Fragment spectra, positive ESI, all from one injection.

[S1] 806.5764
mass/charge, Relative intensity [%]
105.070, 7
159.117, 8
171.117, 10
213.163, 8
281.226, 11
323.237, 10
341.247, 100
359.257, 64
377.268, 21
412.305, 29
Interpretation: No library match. Formula: undetermined. Small ions: 171.117 C13H15+, 159.117 C12H15+, 105.070 C8H9+. It comes off at 5.8 min.

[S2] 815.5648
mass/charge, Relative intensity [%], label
95.085, 18, C7H11+
107.085, 14, C8H11+
143.085, 15, C11H11+
145.101, 17, C11H13+
335.236, 26, C24H31O+
353.247, 68, C24H33O2+
355.262, 100, C24H35O2+
371.257, 30, C24H35O3+
373.273, 26, C24H37O3+
389.268, 31, C24H37O4+
Interpretation: Tentative composition C48H79O10+. Another ion of the same compound would help confirm this. (p = 0.69). It comes off at 5.8 min.

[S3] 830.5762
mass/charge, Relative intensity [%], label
235.148, 16, C18H19+
245.153, 14, C16H21O2+
253.158, 14, C18H21O+
271.169, 19, C18H23O2+
317.226, 18, C24H29+
335.236, 43, C24H31O+
353.247, 100, C24H33O2+
371.257, 39, C24H35O3+
389.268, 74, C24H37O4+
424.305, 33, C24H42NO5+
Interpretation: Likely 3-Dehydrocholic acid, CC(CCC(=O)O)C1CCC2C3C(O)CC4CC(=O)CCC4(C)C3CC(O)C12C or a close isomer (C24H38O5, [2M+NH4]+). Likely class: Steroids and steroid derivatives. Another ion of the same compound would help confirm this. (p = 0.77). It comes off at 5.8 min.

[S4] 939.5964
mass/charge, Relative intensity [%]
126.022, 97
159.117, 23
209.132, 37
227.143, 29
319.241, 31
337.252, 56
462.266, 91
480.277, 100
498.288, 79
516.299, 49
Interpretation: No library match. Formula: undetermined. Small ions: 159.117 C12H15+. It comes off at 5.8 min.

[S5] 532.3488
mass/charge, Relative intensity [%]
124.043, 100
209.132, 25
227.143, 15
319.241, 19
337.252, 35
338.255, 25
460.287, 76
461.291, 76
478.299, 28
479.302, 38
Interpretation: Tentatively CC(CCC(=O)NCCS(C)(=O)=O)C1CCC2C3C(O)CC4CC(O)CCC4(C)C3CC(O)C12C or a related isomer (C27H47NO6S, [M+NH4]+). Likely class: Steroids and steroid derivatives. What was isolated is the M+1 isotope of that ion. (p = 0.51). It comes off at 5.8 min.

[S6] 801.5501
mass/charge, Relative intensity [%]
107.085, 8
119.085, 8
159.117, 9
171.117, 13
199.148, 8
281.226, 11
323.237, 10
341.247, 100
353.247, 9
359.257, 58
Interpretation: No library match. Formula: undetermined. Small ions: 171.117 C13H15+, 159.117 C12H15+, 119.085 C9H11+, 107.085 C8H11+. It comes off at 5.8 min.

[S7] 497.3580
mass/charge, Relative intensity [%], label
90.055, 46, C3H8NO2+
209.132, 23, C16H17+
213.164, 12, C16H21+
227.143, 15, C16H19O+
319.242, 21, C24H31+
337.252, 40, C24H33O+
426.300, 100, C27H40NO3+ (H9NO3 lost)
444.311, 63, C27H42NO4+ (2 H2O + NH3 lost)
462.321, 27, C27H44NO5+ (H2O + NH3 lost)
480.332, 19, C27H46NO6+ (NH3 lost)
Interpretation: Tentatively CC(CCC(=O)NCCC(=O)O)C1CCC2C3C(O)CC4CC(O)CCC4(C)C3CC(O)C12C or a related isomer (C27H45NO6, [M+NH4]+). (p = 0.52). It comes off at 5.8 min.

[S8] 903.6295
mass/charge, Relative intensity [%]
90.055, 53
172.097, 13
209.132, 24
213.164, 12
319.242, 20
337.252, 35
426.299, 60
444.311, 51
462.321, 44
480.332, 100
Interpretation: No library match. Formula: undetermined. Small ions: 172.097 C8H14NO3+, 90.055 C3H8NO2+. It comes off at 5.8 min.

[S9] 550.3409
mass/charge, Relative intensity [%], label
81.070, 35, C6H9+
95.085, 44, C7H11+
107.085, 37, C8H11+
109.101, 42, C8H13+
147.117, 28, C11H15+
159.117, 33, C12H15+
381.314, 86, 
399.326, 100, 
417.337, 77, 
435.346, 30, 
Interpretation: Ion formula C27H52NO8S+; adduct and structure open. Likely class: Steroids and steroid derivatives. (p = 0.99). It comes off at 5.9 min.

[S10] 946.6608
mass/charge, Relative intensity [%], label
145.101, 19, C11H13+
169.101, 18, C13H13+
183.117, 16, C14H15+
285.185, 16, C19H25O2+
311.201, 22, C21H27O2+
393.279, 49, C27H37O2+
411.288, 53, C27H39O3+
429.298, 43, C27H41O4+
447.311, 47, C27H43O5+
482.347, 100, C27H48NO6+
Interpretation: Tentative composition C54H92NO12+. (p = 0.59). It comes off at 5.9 min.

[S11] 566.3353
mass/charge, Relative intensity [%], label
95.085, 19, C7H11+
105.070, 18, C8H9+
107.085, 19, C8H11+
145.101, 20, C11H13+
213.164, 17, C16H21+
397.310, 58, 
415.320, 90, 
433.330, 100, 
451.342, 21, 
469.352, 38, C27H49O6+ (H3NO3S lost)
Interpretation: Likely formula C27H48O9S ([M+NH4]+, ion C27H52NO9S+). (p = 0.96). It comes off at 5.9 min.
Structure candidates for C27H48O9S [M+NH4]+, most likely first: 5beta-scymnol sulfate, CC(CCC(O)C(CO)COS(=O)(=O)O)C1CCC2C3C(O)CC4CC(O)CCC4(C)C3CC(O)C12C 0.47 | CC(CO)C(CCC(C)C1CCC2C3C(O)CC4CC(O)C(O)CC4(C)C3CC(O)C12C)OS(=O)(=O)O 0.06 | other 0.47

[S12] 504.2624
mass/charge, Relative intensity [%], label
145.101, 26, C11H13+
159.117, 23, C12H15+
335.273, 27, 
353.246, 31, 
353.284, 56, 
371.257, 80, 
424.305, 42, C24H42NO5+ (SO3 lost)
433.240, 100, 
450.267, 25, 
451.251, 54, 
Interpretation: Tentative composition C24H42NO8S+. (p = 0.54). It comes off at 5.9 min.

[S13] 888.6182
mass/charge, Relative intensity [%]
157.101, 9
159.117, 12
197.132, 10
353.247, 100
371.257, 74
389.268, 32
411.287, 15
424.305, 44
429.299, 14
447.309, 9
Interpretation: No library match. Formula: undetermined. Small ions: 159.117 C12H15+, 157.101 C12H13+. It comes off at 6.0 min.

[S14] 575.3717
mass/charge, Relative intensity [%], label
81.070, 18, C6H9+
95.086, 17, C7H11+
109.101, 14, C8H13+
119.086, 15, C9H11+
126.022, 43, C2H8NO3S+
145.101, 12, C11H13+
159.117, 18, C12H15+
379.300, 13, 
504.313, 66, C29H46NO4S+ (H9NO3 lost)
522.324, 100, C29H48NO5S+ (2 H2O + NH3 lost)
Interpretation: Tentatively CC(CCCC(C)C1CCC2C3C(O)CC4CC(O)CCC4(C)C3CC(O)C12C)C(=O)NCCS(=O)(=O)O or a related isomer (C29H51NO7S, [M+NH4]+). (p = 0.53). It comes off at 6.1 min.
Structure candidates for C29H51NO7S [M+NH4]+, most likely first: CC(CCCC(C)C1CCC2C3C(O)CC4CC(O)CCC4(C)C3CC(O)C12C)C(=O)NCCS(=O)(=O)O 0.27 | CC(CCCC(C)C1CCC2C3C(O)CC4CC(O)CC(O)C4(C)C3CCC12C)C(=O)NCCS(=O)(=O)O 0.03 | other 0.70

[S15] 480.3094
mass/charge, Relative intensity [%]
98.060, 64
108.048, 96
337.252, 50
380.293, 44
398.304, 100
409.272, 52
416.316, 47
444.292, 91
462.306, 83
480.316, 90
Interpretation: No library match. Formula: undetermined. Small ions: 98.060 C5H8NO+. It comes off at 6.1 min.

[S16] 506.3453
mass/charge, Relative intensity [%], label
70.065, 21, C4H8N+
105.070, 14, C8H9+
107.085, 18, C8H11+
116.071, 31, C5H10NO2+
145.101, 14, C11H13+
159.117, 16, C12H15+
213.164, 13, C16H21+
355.262, 98, C24H35O2+
373.273, 100, C24H37O3+
452.315, 24, C29H42NO3+ (3 H2O lost)
Interpretation: Likely CC(CCC(=O)O)C1CCC2C3C(O)CC4CC(N5CCCC5C(=O)O)CCC4(C)C3CC(O)C12C or a close isomer (C29H47NO6, [M+H]+). Likely class: Steroids and steroid derivatives. (p = 0.76). It comes off at 6.1 min.
Structure candidates for C29H47NO6 [M+H]+, most likely first: CC(CCC(=O)O)C1CCC2C3C(O)CC4CC(N5CCCC5C(=O)O)CCC4(C)C3CC(O)C12C 0.46 | other 0.54

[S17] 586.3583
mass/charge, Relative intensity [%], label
81.070, 21, C6H9+
93.070, 16, C7H9+
95.085, 20, C7H11+
107.085, 16, C8H11+
119.085, 15, C9H11+
133.101, 14, C10H13+
135.117, 17, C10H15+
147.117, 17, C11H15+
357.278, 100, C24H37O2+
515.299, 55, C30H43O7+ (H9NO3 lost)
Interpretation: Tentatively chenodeoxycholoyl-24-O-(beta-glucuronate), CC(CCC(=O)OC1OC(C(=O)O)C(O)C(O)C1O)C1CCC2C3C(O)CC4CC(O)CCC4(C)C3CCC12C or a related isomer (C30H48O10, [M+NH4]+). Likely class: Steroids and steroid derivatives. (p = 0.52). It comes off at 6.1 min.
Structure candidates for C30H48O10 [M+NH4]+, most likely first: chenodeoxycholoyl-24-O-(beta-glucuronate), CC(CCC(=O)OC1OC(C(=O)O)C(O)C(O)C1O)C1CCC2C3C(O)CC4CC(O)CCC4(C)C3CCC12C 0.22 | hyodeoxycholate 6-O-(beta-glucuronate), CC(CCC(=O)O)C1CCC2C3CC(OC4OC(C(=O)O)C(O)C(O)C4O)C4CC(O)CCC4(C)C3CCC12C 0.13 | hyodeoxycholoyl-24-O-(beta-glucuronate), CC(CCC(=O)OC1OC(C(=O)O)C(O)C(O)C1O)C1CCC2C3CC(O)C4CC(O)CCC4(C)C3CCC12C 0.08 | deoxycholoyl-24-O-(beta-glucuronate), CC(CCC(=O)OC1OC(C(=O)O)C(O)C(O)C1O)C1CCC2C3CCC4CC(O)CCC4(C)C3CC(O)C12C 0.08 | CC(CCC(=O)O)C1CCC2C3C(O)CC4CC(OC5OC(C(=O)O)C(O)C(O)C5O)CCC4(C)C3CCC12C 0.06 | other 0.43

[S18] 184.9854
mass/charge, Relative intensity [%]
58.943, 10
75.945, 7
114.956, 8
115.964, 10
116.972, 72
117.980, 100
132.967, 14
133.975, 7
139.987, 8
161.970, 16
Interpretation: Reads as inorganic or metal-containing ion. (p = 0.80). It comes off at 6.1 min.

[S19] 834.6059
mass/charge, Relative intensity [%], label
105.070, 8, C8H9+
107.085, 11, C8H11+
119.085, 10, C9H11+
133.101, 9, C10H13+
145.101, 8, C11H13+
147.117, 10, C11H15+
159.117, 9, C12H15+
355.262, 40, C24H35O2+
373.273, 100, C24H37O3+
426.320, 11, C24H44NO5+
Interpretation: [2M+NH4]+ of C24H40O5; best candidate, uncertain: cholic acid, CC(CCC(=O)O)C1CCC2C3C(O)CC4CC(O)CCC4(C)C3CC(O)C12C. Another ion of the same compound would help confirm this. (p = 0.52). It comes off at 6.1 min.

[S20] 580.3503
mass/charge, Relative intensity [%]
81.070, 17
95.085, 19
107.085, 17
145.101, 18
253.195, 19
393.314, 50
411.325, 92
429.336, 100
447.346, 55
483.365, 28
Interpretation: Likely formula C28H50O9S ([M+NH4]+, ion C28H54NO9S+). It comes off at 6.1 min.

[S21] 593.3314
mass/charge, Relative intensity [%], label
124.076, 21, C7H10NO+
136.076, 6, C8H10NO+
138.091, 6, C8H12NO+
164.071, 6, C9H10NO2+
180.102, 100, C10H14NO2+
303.170, 51, C17H23N2O3+
343.164, 10, C19H23N2O4+
344.172, 12, C19H24N2O4+•
468.249, 8, C26H34N3O5+
593.331, 8, C33H45N4O6+ precursor
Interpretation: [M+H]+ of C33H44N4O6, probably Urobilinogen, CCC1=C(C)C(Cc2[nH]c(Cc3[nH]c(CC4NC(=O)C(C)=C4CC)c(C)c3CCC(=O)O)c(CCC(=O)O)c2C)NC1=O. (p = 0.71). It comes off at 6.1 min.
Structure candidates for C33H44N4O6 [M+H]+, most likely first: Urobilinogen, CCC1=C(C)C(Cc2[nH]c(Cc3[nH]c(CC4NC(=O)C(C)=C4CC)c(C)c3CCC(=O)O)c(CCC(=O)O)c2C)NC1=O 0.71 | CCC1=C(C)C(Cc2[nH]c(Cc3[nH]c(CC4NC(=O)C(CC)=C4C)c(C)c3CCC(=O)O)c(CCC(=O)O)c2C)NC1=O 0.06 | other 0.23

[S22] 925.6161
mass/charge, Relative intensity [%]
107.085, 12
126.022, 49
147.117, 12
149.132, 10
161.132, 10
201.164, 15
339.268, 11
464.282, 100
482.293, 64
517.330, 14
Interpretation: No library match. Formula: undetermined. Small ions: 161.132 C12H17+, 149.132 C11H17+, 147.117 C11H15+, 107.085 C8H11+. It comes off at 6.1 min.

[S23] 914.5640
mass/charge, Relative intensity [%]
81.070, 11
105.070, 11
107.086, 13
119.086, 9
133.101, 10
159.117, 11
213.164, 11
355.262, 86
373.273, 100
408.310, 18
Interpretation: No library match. Formula: undetermined. Small ions: 159.117 C12H15+, 133.101 C10H13+, 119.086 C9H11+, 107.086 C8H11+, 105.070 C8H9+, 81.070 C6H9+. It comes off at 6.1 min.

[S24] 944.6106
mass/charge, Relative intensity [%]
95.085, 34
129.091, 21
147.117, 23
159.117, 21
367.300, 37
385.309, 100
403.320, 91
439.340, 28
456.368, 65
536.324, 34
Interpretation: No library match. Formula: undetermined. Small ions: 159.117 C12H15+, 147.117 C11H15+, 129.091 C7H13O2+, 95.085 C7H11+. It comes off at 6.1 min.

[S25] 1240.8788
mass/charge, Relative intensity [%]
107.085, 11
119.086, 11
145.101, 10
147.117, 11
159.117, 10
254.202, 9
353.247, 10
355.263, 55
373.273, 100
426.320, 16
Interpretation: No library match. Formula: undetermined. Small ions: 159.117 C12H15+, 147.117 C11H15+, 145.101 C11H13+, 119.086 C9H11+, 107.085 C8H11+. It comes off at 6.1 min.

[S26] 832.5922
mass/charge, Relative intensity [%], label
107.085, 10, C8H11+
145.101, 10, C11H13+
147.117, 11, C11H15+
159.117, 12, C12H15+
254.202, 14, C19H26+•
353.247, 12, C24H33O2+
355.262, 74, C24H35O2+
371.257, 12, C24H35O3+
373.273, 100, C24H37O3+
426.320, 18, C24H44NO5+
Interpretation: Likely formula C48H78O10 ([M+NH4]+, ion C48H82NO10+). A better scan would help confirm this. (p = 0.74). It comes off at 6.1 min.

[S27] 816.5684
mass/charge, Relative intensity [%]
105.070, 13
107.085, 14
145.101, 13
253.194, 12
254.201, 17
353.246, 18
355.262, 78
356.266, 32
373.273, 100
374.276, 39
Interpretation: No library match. Formula: undetermined. Small ions: 145.101 C11H13+, 107.085 C8H11+, 105.070 C8H9+. It comes off at 6.1 min.

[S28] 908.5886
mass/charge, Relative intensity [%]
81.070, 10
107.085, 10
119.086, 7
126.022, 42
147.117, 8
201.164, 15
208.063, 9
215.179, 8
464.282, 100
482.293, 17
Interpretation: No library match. Formula: undetermined. Small ions: 147.117 C11H15+, 119.086 C9H11+, 107.085 C8H11+, 81.070 C6H9+. It comes off at 6.2 min.

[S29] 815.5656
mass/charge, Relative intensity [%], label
107.086, 12, C8H11+
145.101, 12, C11H13+
159.117, 14, C12H15+
213.164, 11, C16H21+
239.179, 12, C18H23+
253.195, 13, C19H25+
254.202, 17, C19H26+•
353.247, 20, C24H33O2+
355.263, 100, C24H35O2+
373.273, 74, C24H37O3+
Interpretation: Tentative composition C48H79O10+. Another ion of the same compound would help confirm this. (p = 0.79). It comes off at 6.2 min.

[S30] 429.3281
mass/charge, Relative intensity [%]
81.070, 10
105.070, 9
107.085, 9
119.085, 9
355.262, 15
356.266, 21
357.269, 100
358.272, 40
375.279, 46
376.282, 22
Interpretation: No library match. Formula: undetermined. Small ions: 119.085 C9H11+, 107.085 C8H11+, 105.070 C8H9+, 81.070 C6H9+. It comes off at 6.2 min.

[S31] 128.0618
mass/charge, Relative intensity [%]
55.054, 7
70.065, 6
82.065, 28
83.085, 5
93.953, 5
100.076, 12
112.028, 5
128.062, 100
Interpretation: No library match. Formula: undetermined. It comes off at 6.2 min.

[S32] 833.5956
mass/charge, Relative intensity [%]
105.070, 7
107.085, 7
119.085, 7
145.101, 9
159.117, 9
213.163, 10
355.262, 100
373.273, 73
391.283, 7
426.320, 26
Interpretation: Tentative composition C48H82NO10+. What was isolated is the M+1 isotope of that ion. (p = 0.68). It comes off at 6.2 min.

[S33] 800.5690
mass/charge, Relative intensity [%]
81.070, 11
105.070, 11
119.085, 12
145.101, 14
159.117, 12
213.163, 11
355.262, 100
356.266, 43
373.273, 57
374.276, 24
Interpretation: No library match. Formula: undetermined. Small ions: 159.117 C12H15+, 145.101 C11H13+, 119.085 C9H11+, 105.070 C8H9+, 81.070 C6H9+. It comes off at 6.2 min.

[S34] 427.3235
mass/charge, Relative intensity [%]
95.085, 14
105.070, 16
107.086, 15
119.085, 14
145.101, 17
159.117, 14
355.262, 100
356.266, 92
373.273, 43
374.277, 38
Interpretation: [M+NH4]+ of C24H40O5; best candidate, uncertain: cholic acid, CC(CCC(=O)O)C1CCC2C3C(O)CC4CC(O)CCC4(C)C3CC(O)C12C. What was isolated is the M+1 isotope of that ion. (p = 0.53). It comes off at 6.2 min.

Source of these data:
Sample origin: Mus musculus
MS platform: Q Exactive
Genotype: Baat knockout
Extract: 70% methanol
Material: gallbladder
Project: BAAT knockout mouse metabolome
